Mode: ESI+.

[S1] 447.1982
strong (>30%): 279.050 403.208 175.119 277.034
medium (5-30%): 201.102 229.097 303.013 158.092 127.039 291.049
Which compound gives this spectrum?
Losses from the precursor: CO2 to 403.208. Small ions: 158.092 C6H12N3O2+. RT 3.8 min.

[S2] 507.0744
strong (>30%): 345.021 [C14H10NaO9+] 185.042 [C6H10NaO5+] 507.073 [C20H20NaO14+ (precursor)]
medium (5-30%): 337.053 [C13H14NaO9+] 363.034
weak (<5%): 343.829 70.985 268.298 185.905 53.908
Which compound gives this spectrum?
[M+Na]+ of C20H20O14; a weak lead is O=C(Oc1cc(C(=O)OC2OC(CO)C(O)C(O)C2O)cc(O)c1O)c1cc(O)c(O)c(O)c1 or something close to it. Class: Tannins. RT 3.1 min.

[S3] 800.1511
strong (>30%): 613.102 [C25H25O18+] 221.007 213.038 [C9H9O6+] 109.029 [C6H5O2+]
medium (5-30%): 185.044 [C8H9O5+] 81.034 [C5H5O+] 357.082 [C15H17O10+] 337.246 469.063 [C22H15NO11+•] 595.091 [C25H23O17+]
What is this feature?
C32H34NO23+; most likely C32H30O23 as [M+NH4]+. No structure assigned. Class: Tannins. RT 3.3 min.

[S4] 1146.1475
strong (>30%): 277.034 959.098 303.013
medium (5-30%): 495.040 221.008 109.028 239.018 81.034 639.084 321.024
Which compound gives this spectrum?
Small ions: 109.028 C6H5O2+, 81.034 C5H5O+. RT 3.5 min.

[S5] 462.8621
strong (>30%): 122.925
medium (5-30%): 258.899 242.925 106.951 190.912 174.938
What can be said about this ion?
Likely inorganic or metal-containing ion. RT 1.8 min.

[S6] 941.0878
strong (>30%): 277.034 [C13H9O7+] 303.013 221.008
medium (5-30%): 477.029 [C20H13O14+] 193.013 [C9H5O5+] 109.029 [C6H5O2+] 81.034 [C5H5O+] 459.019 [C20H11O13+] 621.070 [C26H21O18+] 275.018 [C13H7O7+]
What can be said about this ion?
Best ion formula, uncertain: C40H29O27+. Class: Tannins. RT 4.0 min.

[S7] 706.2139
strong (>30%): 70.066 [C4H8N+]
medium (5-30%): 325.070 [C18H13O6+] 400.138 [C21H22NO7+] 179.034 [C9H7O4+] 706.212 [C36H36NO14+ (precursor)] 165.054 [C9H9O3+] 343.081 [C18H15O7+] 313.070 [C17H13O6+] 301.070 [C16H13O6+] 317.065 [C16H13O7+]
What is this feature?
Best ion formula, uncertain: C36H36NO14+. This scan alone may not settle the call. RT 1.9 min.

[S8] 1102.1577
strong (>30%): 915.108 [C39H31O26+] 303.013 277.034 [C13H9O7+] 221.008
medium (5-30%): 451.050 [C19H15O13+] 81.034 [C5H5O+] 109.029 [C6H5O2+] 595.092 239.018 185.044 [C8H9O5+]
Identity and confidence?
C46H40NO31+; most likely C46H36O31 as [M+NH4]+. No structure assigned. Class: Tannins. RT 3.6 min.
Possible structures for C46H36O31 [M+NH4]+ (probability): O=C(OC1OC2COC(=O)c3cc(O)c(O)c(O)c3-c3c(cc(O)c(O)c3O)C(=O)OC3C2OC(=O)C24CC5(O)OC6(OCC(O)C6O)C2OC2(O)C4c4c(cc(O)c(O)c4OC52O)C(=O)OC13)c1cc(O)c(O)c(O)c1: 0.14; O=C(OC1OC2COC(=O)c3cc(O)c(O)c(O)c3-c3c(cc(O)c(O)c3O)C(=O)OC3C2OC(=O)C24CC5(O)OC6(OCC(O)C6O)C2OC5(O)C2(O)Oc5c(O)c(O)cc(c5C42)C(=O)OC13)c1cc(O)c(O)c(O)c1: 0.08; none of these: 0.78

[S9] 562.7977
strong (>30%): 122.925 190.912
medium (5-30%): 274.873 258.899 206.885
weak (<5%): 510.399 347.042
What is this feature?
Likely inorganic or metal-containing ion. RT 1.8 min.

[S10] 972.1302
strong (>30%): 277.034 [C13H9O7+] 303.013 785.082 [C34H25O22+]
medium (5-30%): 321.023 [C14H9O9+] 339.034 [C14H11O10+] 109.029 [C6H5O2+] 221.008 81.034 [C5H5O+] 275.018 [C13H7O7+] 465.066 [C20H17O13+]
Identity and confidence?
[M+NH4]+ of C41H30O27; a weak lead is O=C(O)CC1C(=O)Oc2c(O)c(O)cc3c2C1C(O)C(=O)OC1C2COC(=O)c4cc(O)c(O)c(O)c4-c4c(cc(O)c(O)c4O)C(=O)OC1C(OC3=O)C(OC(=O)c1cc(O)c(O)c(O)c1)O2 or something close to it. Class: Tannins. RT 3.9 min.
Possible structures for C41H30O27 [M+NH4]+ (probability): Chebulagic acid, O=C(O)CC1C(=O)OC2C3COC(=O)c4cc(O)c(O)c(O)c4-c4c(cc(O)c(O)c4O)C(=O)OC2C(OC(=O)c2cc(O)c(O)c4c2C1C(O)C(=O)O4)C(OC(=O)c1cc(O)c(O)c(O)c1)O3: 0.30; O=COCC1C(=O)OC2C3COC(=O)c4cc(O)c(O)c(O)c4-c4c(cc(O)c(O)c4O)C(=O)OC2C(OC(=O)c2cc(O)c(O)c4c2C1C(O)C(=O)O4)C(OC(=O)c1cc(O)c(O)c(O)c1)O3: 0.07; O=C(O)CC1C(=O)OC2C3COC(=O)c4cc(c(O)c(O)c4O)-c4c(cc(O)c(O)c4O)C(=O)OC2C(OC(=O)c2cc(O)c(O)c4c2C1C(O)C(=O)O4)C(OC(=O)c1cc(O)c(O)c(O)c1)O3: 0.07; O=C(O)CC1C(=O)OC2C3COC(=O)c4cc(O)c(O)c(O)c4-c4c(cc(O)c(O)c4O)C(=O)OC2C(OC(=O)c2cc(O)c(O)c4c2C1C(C(=O)O)O4)C(OC(=O)c1cc(O)c(O)c(O)c1)O3: 0.07; O=C(O)CC1C(=O)Oc2c(O)c(O)cc3c2C1C(O)C(=O)OC1C2COC(=O)c4cc(O)c(O)c(O)c4-c4c(cc(O)c(O)c4O)C(=O)OC1C(OC3=O)C(OC(=O)c1cc(O)c(O)c(O)c1)O2: 0.07; none of these: 0.42

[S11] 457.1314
strong (>30%): 457.131 [C18H26NaO12+ (precursor)]
medium (5-30%): 153.018 [C7H5O4+] 287.054 [C15H11O6+]
weak (<5%): 337.379 303.051 179.033 [C9H7O4+] 317.081 337.344 245.042 [C11H10NaO5+] 187.028
Annotation?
C18H26NaO12+; most likely C18H26O12 as [M+Na]+. No structure assigned. This scan alone may not settle the call. RT 2.4 min.

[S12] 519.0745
strong (>30%): 519.074 [C21H20NaO14+ (precursor)]
medium (5-30%): 367.063 [C14H16NaO10+] 349.052 [C14H14NaO9+] 501.060
weak (<5%): 198.962 364.333 438.464 172.196
Identity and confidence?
Best ion formula, uncertain: C21H20NaO14+. This scan alone may not settle the call. RT 3.4 min.
Possible structures for C21H20O14 [M+Na]+ (probability): O=C(OC1CC(O)(C(=O)O)CC(OC(=O)c2cc(O)c(O)c(O)c2)C1O)c1cc(O)c(O)c(O)c1: 0.12; 3,4-di-O-galloylquinic acid, O=C(OC1CC(O)(C(=O)O)CC(O)C1OC(=O)c1cc(O)c(O)c(O)c1)c1cc(O)c(O)c(O)c1: 0.08; O=C(OC1C(O)CC(OC(=O)c2cc(O)c(O)c(O)c2)(C(=O)O)CC1O)c1cc(O)c(O)c(O)c1: 0.04; O=C(Oc1cc(C(=O)OC2CC(O)(C(=O)O)CC(O)C2O)cc(O)c1O)c1cc(O)c(O)c(O)c1: 0.03; none of these: 0.73

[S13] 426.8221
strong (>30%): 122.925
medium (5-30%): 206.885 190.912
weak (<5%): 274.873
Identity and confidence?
Likely inorganic or metal-containing ion. RT 1.8 min.

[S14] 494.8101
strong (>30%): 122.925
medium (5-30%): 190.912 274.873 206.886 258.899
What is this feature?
Likely inorganic or metal-containing ion. RT 1.8 min.

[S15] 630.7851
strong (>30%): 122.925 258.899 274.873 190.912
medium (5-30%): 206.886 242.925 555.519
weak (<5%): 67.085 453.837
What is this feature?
Likely inorganic or metal-containing ion. RT 1.8 min.

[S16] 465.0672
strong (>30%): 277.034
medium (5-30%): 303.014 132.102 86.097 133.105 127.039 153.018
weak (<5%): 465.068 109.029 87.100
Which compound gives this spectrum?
Losses from the precursor: C6H10O5 to 303.014. Small ions: 132.102 C6H14NO2+, 86.097 C5H12N+. RT 1.9 min.

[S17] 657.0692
strong (>30%): 487.048 [C20H16NaO13+] 361.016 [C14H10NaO10+]
medium (5-30%): 403.026 [C16H12NaO11+] 657.069 [C27H22NaO18+ (precursor)] 343.005 [C14H8NaO9+] 299.017 [C13H8NaO7+] 167.032 [C6H8NaO4+]
weak (<5%): 361.061 360.009 459.055
Identity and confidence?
Likely Corilagin, O=C(OC1OC2COC(=O)c3cc(O)c(O)c(O)c3-c3c(cc(O)c(O)c3O)C(=O)OC(C2O)C1O)c1cc(O)c(O)c(O)c1 or a close isomer (C27H22O18, [M+Na]+). Class: Tannins. RT 3.8 min.
Possible structures for C27H22O18 [M+Na]+ (probability): Corilagin, O=C(OC1OC2COC(=O)c3cc(O)c(O)c(O)c3-c3c(cc(O)c(O)c3O)C(=O)OC(C2O)C1O)c1cc(O)c(O)c(O)c1: 0.38; Strictinin, O=C(OC1OC2COC(=O)c3cc(O)c(O)c(O)c3-c3c(cc(O)c(O)c3O)C(=O)OC2C(O)C1O)c1cc(O)c(O)c(O)c1: 0.10; O=C(OC(C(=O)CO)C1OC(=O)c2cc(O)c(O)c(O)c2-c2c(cc(O)c(O)c2O)C(=O)OCC1O)c1cc(O)c(O)c(O)c1: 0.04; Hippomannin A, O=CC(OC(=O)c1cc(O)c(O)c(O)c1)C(O)C1OC(=O)c2cc(O)c(O)c(O)c2-c2c(cc(O)c(O)c2O)C(=O)OCC1O: 0.03; none of these: 0.45

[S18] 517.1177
strong (>30%): 517.116 [C19H26NaO15+ (precursor)] 347.094 [C12H20NaO10+]
medium (5-30%): 355.062 [C13H16NaO10+]
weak (<5%): 174.076 163.039 [C9H7O3+] 437.333 405.445 84.990 [CH2NaO3+]
What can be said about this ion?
C19H26NaO15+; most likely C19H26O15 as [M+Na]+. No structure assigned. This ion alone may not settle the call. RT 1.9 min.

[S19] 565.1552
strong (>30%): 565.154 [C26H29O14+ (precursor)] 403.102 [C20H19O9+] 385.092 [C20H17O8+]
medium (5-30%): 337.382
weak (<5%): 294.941 219.189 215.053 273.002
Identity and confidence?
Best ion formula, uncertain: C26H29O14+. RT 1.9 min.
Possible structures for C26H28O14 [M+H]+ (probability): O=c1cc(-c2ccc(O)cc2)oc2cc(O)c(C3OCC(O)C(O)C3OC3OC(CO)C(O)C(O)C3O)c(O)c12: 0.20; none of these: 0.80

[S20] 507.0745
strong (>30%): 345.021 [C14H10NaO9+] 507.075 [C20H20NaO14+ (precursor)] 185.042 [C6H10NaO5+]
medium (5-30%): 337.375 337.055 [C15H13O9+] 337.340 334.319 180.019 143.013 107.000
Identity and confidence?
Best ion formula, uncertain: C20H20NaO14+. This scan alone may not settle the call. RT 2.4 min.

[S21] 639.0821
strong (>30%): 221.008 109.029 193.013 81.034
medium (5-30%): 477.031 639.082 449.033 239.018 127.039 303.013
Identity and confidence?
Losses from the precursor: C6H10O5 to 477.031. Small ions: 109.029 C6H5O2+, 81.034 C5H5O+. RT 3.5 min.

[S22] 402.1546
strong (>30%): 70.066 [C4H8N+] 402.154 [C21H24NO7+ (precursor)] 177.054 [C10H9O3+]
medium (5-30%): 345.097 [C18H17O7+ (C3H7N lost)] 234.112 [C13H16NO3+] 139.039 [C7H7O3+]
weak (<5%): 181.049
Annotation?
Best ion formula, uncertain: C21H24NO7+. RT 3.1 min.
Possible structures for C21H23NO7 [M+H]+ (probability): Oc1cc(C2Oc3c(c(O)cc(O)c3C3CCN3C3CC3)CC2O)cc(O)c1O (in silico): 0.11; none of these: 0.89

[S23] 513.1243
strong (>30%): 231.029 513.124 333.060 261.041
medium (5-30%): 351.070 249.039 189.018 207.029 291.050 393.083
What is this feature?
Losses from the precursor: C6H12O6 to 333.060, C12H20O10 to 189.018. RT 1.8 min.

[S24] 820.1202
strong (>30%): 427.029 [C20H11O11+] 453.008 261.039 [C13H9O6+] 471.019 [C21H11O13+] 445.039 [C20H13O12+]
medium (5-30%): 615.061 [C27H19O17+] 633.069 260.032 259.024 [C13H7O6+]
weak (<5%): 127.039
Identity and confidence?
C34H30NO23+; most likely C34H26O23 as [M+NH4]+. No structure assigned. RT 3.6 min.
Possible structures for C34H26O23 [M+NH4]+ (probability): Mallotinic acid, O=C(OC1OC2COC(=O)c3cc(O)c(O)c(O)c3-c3c(cc(Oc4c(C(=O)O)cc(O)c(O)c4O)c(O)c3O)C(=O)OC(C2O)C1O)c1cc(O)c(O)c(O)c1: 0.12; O=C(OC1OC2COC(=O)c3cc(Oc4c(C(=O)O)cc(O)c(O)c4O)c(O)c(O)c3-c3c(cc(O)c(O)c3O)C(=O)OC2C(O)C1O)c1cc(O)c(O)c(O)c1: 0.05; O=C(OC1C(O)OC2COC(=O)c3cc(O)c(O)c(O)c3-c3c(cc(Oc4c(C(=O)O)cc(O)c(O)c4O)c(O)c3O)C(=O)OC2C1O)c1cc(O)c(O)c(O)c1: 0.04; none of these: 0.79

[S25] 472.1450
strong (>30%): 153.018 [C7H5O4+]
medium (5-30%): 297.060 [C13H13O8+] 171.029 [C7H7O5+] 315.070 [C13H15O9+] 127.039
weak (<5%): 97.029 [C5H5O2+] 109.029 145.049
Best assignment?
C20H26NO12+; most likely C20H22O12 as [M+NH4]+. No structure assigned. Class: Organooxygen compounds. RT 3.7 min.
Possible structures for C20H22O12 [M+NH4]+ (probability): COc1cc(OC2OC(COC(=O)c3cc(O)c(O)c(O)c3)C(O)C(O)C2O)ccc1O: 0.19; none of these: 0.81

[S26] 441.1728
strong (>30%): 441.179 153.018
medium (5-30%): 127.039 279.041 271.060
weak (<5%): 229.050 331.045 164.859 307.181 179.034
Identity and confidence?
Unknown. RT 3.6 min.

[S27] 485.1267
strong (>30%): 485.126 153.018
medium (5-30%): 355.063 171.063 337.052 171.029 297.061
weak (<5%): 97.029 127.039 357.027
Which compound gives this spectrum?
Small ions: 171.029 C7H7O5+, 97.029 C5H5O2+. RT 3.5 min.

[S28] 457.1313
strong (>30%): 457.132 [C18H26NaO12+ (precursor)]
medium (5-30%): 153.019 [C7H5O4+] 287.054 [C15H11O6+]
weak (<5%): 337.200 337.237 303.048 282.757 261.805 325.225 79.931
Which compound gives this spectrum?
C18H26NaO12+; most likely C18H26O12 as [M+Na]+. No structure assigned. This scan alone may not settle the call. RT 2.8 min.

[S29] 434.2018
strong (>30%): 85.029 [C4H5O2+] 129.055 [C6H9O3+] 71.050 [C4H7O+] 147.065 [C6H11O4+]
medium (5-30%): 91.055 [C7H7+] 164.092 [C6H14NO4+] 83.050 [C5H7O+] 97.029 [C5H5O2+] 75.045 [C3H7O2+] 111.044 [C6H7O2+]
Best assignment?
[M+NH4]+ of C19H28O10; a weak lead is CC1OC(OC2C(OCc3ccccc3)OC(CO)C(O)C2O)C(O)C(O)C1O or something close to it. Class: Organooxygen compounds. RT 3.9 min.
Possible structures for C19H28O10 [M+NH4]+ (probability): hydrangeifolin I, CC1OC(OCC2OC(OCc3ccccc3)C(O)C(O)C2O)C(O)C(O)C1O: 0.15; CC1OC(OC2C(OCc3ccccc3)OC(CO)C(O)C2O)C(O)C(O)C1O: 0.12; none of these: 0.73

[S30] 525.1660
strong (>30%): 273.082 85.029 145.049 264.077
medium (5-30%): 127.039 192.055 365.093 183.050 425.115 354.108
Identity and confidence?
Small ions: 145.049 C6H9O4+, 85.029 C4H5O2+. Formula candidates: C25H30N2NaO7S+ 0.21. RT 1.8 min.

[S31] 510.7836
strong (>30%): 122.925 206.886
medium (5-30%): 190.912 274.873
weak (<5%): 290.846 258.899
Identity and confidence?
Likely inorganic or metal-containing ion. RT 1.8 min.

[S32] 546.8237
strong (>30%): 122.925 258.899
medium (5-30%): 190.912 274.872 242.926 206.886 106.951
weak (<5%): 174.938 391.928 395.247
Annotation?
Likely inorganic or metal-containing ion. RT 1.8 min.

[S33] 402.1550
strong (>30%): 70.066 [C4H8N+] 402.154 [C21H24NO7+ (precursor)] 177.054 [C10H9O3+]
medium (5-30%): 345.096 [C18H17O7+ (C3H7N lost)] 139.039 [C7H7O3+] 234.112 [C13H16NO3+]
weak (<5%): 181.049 [C9H9O4+]
Annotation?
Best ion formula, uncertain: C21H24NO7+. RT 1.9 min.
Possible structures for C21H23NO7 [M+H]+ (probability): Oc1cc(C2Oc3c(c(O)cc(O)c3C3CCN3C3CC3)CC2O)cc(O)c1O (in silico): 0.11; none of these: 0.89

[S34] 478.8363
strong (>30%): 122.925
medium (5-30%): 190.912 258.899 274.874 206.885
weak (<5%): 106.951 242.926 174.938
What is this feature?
Likely inorganic or metal-containing ion. RT 1.8 min.

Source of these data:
Organism: Boswellia sacra
Instrument: Orbitrap Fusion
Study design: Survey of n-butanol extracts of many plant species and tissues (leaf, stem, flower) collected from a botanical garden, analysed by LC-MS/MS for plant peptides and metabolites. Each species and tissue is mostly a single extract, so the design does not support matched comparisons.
Setting: botanical garden, adult live plants
Material: flower
Project: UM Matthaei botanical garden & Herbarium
Keywords: Plant peptides
